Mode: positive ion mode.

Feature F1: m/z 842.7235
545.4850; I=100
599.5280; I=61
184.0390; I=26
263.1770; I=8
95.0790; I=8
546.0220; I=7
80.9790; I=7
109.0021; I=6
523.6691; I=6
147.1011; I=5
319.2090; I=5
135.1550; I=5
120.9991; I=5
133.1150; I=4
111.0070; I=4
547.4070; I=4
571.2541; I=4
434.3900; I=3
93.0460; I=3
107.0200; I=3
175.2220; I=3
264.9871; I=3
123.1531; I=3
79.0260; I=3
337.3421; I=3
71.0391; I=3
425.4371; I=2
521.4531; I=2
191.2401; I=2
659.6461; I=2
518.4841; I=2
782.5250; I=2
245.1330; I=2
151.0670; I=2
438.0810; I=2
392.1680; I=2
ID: Best ion formula, uncertain: C53H96NO6+. Retention 37.4 min.

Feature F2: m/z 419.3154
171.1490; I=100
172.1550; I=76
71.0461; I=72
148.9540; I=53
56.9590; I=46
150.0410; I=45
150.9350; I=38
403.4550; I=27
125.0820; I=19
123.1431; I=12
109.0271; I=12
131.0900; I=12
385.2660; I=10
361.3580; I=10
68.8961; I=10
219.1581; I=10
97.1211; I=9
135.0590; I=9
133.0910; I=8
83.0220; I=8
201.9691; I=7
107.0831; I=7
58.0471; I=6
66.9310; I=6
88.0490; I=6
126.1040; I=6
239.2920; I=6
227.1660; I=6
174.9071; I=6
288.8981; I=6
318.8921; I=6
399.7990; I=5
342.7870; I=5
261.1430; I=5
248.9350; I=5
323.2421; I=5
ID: Best ion formula, uncertain: C26H43O4+. Much of the strong signal is not assigned to this ion. Retention 37.4 min.

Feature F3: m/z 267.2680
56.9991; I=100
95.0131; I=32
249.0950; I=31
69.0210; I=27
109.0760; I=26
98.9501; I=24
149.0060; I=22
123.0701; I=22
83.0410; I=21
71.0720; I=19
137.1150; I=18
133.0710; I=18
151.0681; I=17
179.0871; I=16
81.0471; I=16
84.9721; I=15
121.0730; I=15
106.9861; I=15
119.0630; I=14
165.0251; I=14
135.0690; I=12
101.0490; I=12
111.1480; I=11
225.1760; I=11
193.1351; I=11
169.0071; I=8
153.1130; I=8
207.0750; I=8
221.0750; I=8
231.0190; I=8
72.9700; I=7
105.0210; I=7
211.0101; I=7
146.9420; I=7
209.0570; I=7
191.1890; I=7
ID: Formula: undetermined. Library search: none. Retention 37.4 min.

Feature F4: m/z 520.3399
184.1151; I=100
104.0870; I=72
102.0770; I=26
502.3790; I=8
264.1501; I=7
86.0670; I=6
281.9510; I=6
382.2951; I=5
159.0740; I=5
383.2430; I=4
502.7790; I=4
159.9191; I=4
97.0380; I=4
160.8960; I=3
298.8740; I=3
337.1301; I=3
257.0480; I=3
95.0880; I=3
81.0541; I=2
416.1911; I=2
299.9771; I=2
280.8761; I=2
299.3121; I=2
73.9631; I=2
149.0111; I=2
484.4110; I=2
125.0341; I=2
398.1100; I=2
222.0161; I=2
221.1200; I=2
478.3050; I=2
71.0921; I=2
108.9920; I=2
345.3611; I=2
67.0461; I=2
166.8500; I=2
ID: Ion formula C26H51NO7P+; adduct and structure open. A better scan would help confirm this. Much of the strong signal is not assigned to this ion. Retention 37.4 min.

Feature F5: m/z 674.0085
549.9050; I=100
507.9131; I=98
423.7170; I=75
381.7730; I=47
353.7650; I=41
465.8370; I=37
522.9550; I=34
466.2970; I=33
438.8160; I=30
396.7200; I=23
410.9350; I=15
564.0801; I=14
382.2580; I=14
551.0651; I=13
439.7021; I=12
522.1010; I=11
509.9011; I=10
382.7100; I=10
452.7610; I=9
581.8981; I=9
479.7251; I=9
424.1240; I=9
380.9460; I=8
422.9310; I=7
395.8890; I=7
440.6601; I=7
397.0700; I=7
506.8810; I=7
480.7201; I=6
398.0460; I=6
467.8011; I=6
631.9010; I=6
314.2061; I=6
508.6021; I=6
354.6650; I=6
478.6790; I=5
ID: Reads as inorganic or metal-containing ion. Confidence 0.65. Retention 37.4 min.

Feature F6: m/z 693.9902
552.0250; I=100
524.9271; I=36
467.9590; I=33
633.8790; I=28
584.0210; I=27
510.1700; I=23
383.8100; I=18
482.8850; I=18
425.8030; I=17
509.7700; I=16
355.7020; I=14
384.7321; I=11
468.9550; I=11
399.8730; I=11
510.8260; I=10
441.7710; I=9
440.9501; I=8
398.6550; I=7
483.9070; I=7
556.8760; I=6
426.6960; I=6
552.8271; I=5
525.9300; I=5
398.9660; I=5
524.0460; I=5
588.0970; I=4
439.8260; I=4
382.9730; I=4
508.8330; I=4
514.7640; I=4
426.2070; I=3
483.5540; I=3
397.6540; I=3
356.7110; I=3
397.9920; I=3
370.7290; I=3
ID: Reads as inorganic or metal-containing ion. Confidence 0.65. Retention 37.4 min.

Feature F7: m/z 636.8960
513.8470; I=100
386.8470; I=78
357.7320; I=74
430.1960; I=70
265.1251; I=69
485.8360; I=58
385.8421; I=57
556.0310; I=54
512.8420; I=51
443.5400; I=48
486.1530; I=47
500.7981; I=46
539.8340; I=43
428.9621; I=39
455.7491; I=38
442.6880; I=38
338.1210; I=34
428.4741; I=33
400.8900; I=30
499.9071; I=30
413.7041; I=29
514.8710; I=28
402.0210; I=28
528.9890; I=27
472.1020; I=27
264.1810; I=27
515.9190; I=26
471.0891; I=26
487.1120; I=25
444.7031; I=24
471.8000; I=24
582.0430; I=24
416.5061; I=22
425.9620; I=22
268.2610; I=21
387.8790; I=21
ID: Reads as inorganic or metal-containing ion. Confidence 0.65. Retention 37.4 min.

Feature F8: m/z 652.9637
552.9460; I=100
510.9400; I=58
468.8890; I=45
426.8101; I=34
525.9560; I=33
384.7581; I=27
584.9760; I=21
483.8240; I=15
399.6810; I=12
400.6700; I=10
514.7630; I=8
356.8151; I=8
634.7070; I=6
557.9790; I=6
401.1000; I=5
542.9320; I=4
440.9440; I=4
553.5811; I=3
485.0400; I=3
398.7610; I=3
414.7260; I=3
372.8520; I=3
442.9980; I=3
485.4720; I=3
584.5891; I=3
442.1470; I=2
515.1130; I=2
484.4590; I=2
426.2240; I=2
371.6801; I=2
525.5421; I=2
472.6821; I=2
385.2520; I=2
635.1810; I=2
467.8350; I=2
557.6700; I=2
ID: Reads as inorganic or metal-containing ion. Confidence 0.65. Retention 37.4 min.

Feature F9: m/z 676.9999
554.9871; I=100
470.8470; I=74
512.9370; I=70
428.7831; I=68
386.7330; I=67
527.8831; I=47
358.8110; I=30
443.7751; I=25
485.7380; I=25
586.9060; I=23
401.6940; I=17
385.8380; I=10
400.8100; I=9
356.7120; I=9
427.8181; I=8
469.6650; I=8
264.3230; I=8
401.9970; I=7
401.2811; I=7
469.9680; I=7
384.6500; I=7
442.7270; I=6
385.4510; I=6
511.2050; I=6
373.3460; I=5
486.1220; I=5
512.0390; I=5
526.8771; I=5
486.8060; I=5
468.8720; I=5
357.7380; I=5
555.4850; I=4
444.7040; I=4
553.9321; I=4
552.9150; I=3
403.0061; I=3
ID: Reads as inorganic or metal-containing ion. Confidence 0.65. Retention 37.4 min.

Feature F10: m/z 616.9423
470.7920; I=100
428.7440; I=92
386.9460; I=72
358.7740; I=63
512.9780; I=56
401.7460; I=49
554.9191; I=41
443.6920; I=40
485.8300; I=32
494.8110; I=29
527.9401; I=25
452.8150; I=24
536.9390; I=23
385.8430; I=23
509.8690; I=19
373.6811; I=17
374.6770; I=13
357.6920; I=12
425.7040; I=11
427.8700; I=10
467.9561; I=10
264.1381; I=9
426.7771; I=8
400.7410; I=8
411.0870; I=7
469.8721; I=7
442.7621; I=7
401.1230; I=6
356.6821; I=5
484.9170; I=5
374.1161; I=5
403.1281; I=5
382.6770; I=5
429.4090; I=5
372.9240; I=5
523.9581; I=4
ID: Reads as inorganic or metal-containing ion. Confidence 0.65. Retention 37.4 min.

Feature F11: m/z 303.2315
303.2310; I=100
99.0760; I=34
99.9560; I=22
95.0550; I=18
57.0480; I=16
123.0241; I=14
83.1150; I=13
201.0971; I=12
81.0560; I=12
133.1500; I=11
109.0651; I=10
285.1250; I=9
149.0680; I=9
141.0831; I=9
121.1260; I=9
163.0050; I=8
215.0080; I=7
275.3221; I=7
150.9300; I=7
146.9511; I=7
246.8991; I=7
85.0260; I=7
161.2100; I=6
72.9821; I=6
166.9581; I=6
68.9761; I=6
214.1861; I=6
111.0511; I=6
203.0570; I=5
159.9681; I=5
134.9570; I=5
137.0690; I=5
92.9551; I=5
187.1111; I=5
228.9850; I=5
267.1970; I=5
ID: Best ion formula, uncertain: C20H31O2+. Much of the strong signal is not assigned to this ion. Retention 37.5 min.

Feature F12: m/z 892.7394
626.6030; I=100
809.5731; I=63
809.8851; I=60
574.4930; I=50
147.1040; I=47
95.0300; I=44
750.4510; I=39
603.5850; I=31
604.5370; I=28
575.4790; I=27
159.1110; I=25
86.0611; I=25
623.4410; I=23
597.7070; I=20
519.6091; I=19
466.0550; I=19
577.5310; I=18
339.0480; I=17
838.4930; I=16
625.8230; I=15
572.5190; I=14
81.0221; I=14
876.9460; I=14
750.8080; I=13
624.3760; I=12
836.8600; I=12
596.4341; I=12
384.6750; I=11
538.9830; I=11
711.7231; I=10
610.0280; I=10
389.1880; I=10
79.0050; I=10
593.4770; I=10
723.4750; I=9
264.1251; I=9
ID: Ion formula C57H98NO6+; adduct and structure open. Retention 37.4 min.

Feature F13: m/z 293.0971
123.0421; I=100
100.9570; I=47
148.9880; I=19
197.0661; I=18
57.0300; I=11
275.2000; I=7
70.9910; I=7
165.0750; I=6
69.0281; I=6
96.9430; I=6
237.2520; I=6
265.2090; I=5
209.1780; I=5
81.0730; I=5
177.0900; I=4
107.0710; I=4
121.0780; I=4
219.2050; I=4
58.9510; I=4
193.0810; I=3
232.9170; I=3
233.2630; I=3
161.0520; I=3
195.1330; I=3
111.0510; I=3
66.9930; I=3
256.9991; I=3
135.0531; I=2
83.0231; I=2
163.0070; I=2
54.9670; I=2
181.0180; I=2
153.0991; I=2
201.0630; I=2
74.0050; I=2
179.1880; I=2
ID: Ion formula C19H14FO2+; adduct and structure open. A better scan would help confirm this. Much of the strong signal is not assigned to this ion. Retention 37.4 min.

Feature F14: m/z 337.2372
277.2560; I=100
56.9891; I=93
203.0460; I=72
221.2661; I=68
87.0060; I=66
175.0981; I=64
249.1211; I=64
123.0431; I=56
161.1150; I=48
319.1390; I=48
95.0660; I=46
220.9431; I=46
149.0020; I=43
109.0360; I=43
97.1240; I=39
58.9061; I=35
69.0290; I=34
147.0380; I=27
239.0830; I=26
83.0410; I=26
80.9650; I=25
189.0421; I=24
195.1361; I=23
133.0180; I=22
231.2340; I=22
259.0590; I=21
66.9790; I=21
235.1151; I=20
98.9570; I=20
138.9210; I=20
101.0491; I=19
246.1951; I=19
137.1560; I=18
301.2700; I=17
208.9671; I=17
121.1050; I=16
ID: Best ion formula, uncertain: C20H33O4+. Much of the strong signal is not assigned to this ion. Retention 37.4 min.

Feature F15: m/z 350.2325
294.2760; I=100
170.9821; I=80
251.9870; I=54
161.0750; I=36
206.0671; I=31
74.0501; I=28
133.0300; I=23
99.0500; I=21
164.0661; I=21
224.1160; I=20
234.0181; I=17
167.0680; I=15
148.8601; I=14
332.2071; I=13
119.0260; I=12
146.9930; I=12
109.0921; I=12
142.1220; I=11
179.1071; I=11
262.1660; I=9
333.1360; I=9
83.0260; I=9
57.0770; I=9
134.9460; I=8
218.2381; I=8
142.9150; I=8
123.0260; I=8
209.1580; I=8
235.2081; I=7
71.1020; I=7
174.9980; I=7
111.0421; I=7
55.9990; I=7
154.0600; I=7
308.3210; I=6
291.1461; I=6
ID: Best ion formula, uncertain: C20H32NO4+. Much of the strong signal is not assigned to this ion. Retention 37.4 min.

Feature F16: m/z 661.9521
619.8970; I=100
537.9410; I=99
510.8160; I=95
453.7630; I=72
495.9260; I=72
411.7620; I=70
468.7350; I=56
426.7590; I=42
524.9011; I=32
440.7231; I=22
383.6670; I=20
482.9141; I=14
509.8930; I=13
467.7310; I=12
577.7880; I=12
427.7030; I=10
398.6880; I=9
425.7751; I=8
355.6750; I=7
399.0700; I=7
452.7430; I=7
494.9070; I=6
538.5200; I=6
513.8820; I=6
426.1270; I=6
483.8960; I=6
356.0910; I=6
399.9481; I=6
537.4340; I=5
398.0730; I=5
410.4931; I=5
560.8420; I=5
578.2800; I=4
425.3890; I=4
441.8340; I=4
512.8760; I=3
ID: Reads as inorganic or metal-containing ion. Confidence 0.65. Retention 37.4 min.

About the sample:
Species: Homo sapiens
Acquired on: Orbitrap Eclipse
Material: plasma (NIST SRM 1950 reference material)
Method: MS/MS in quadrupole linear ion trap
Dataset: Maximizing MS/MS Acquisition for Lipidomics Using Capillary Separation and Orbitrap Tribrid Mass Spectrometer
Tags: lipidomics, nanoLC, tribrid instrument
Accession: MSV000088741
